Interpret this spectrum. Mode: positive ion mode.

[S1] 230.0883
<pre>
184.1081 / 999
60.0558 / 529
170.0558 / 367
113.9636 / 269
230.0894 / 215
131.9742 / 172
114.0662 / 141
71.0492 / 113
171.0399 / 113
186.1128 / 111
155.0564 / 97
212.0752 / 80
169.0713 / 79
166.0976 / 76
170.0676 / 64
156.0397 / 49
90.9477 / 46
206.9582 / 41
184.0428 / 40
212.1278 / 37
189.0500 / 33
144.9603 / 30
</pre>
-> Fragments with one fitting formula: 171.0399 C6H7N2O4+, 170.0558 C6H8N3O3+, 166.0976 C8H12N3O+, 114.0662 C4H8N3O+, 71.0492 C4H7O+. No confident formula. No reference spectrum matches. Retention time: 3.5 min.

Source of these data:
Organism: Homo sapiens
Material: stool
Method: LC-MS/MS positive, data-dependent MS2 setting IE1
Treatment: vegan diet
Extract: lyophilized
Dataset: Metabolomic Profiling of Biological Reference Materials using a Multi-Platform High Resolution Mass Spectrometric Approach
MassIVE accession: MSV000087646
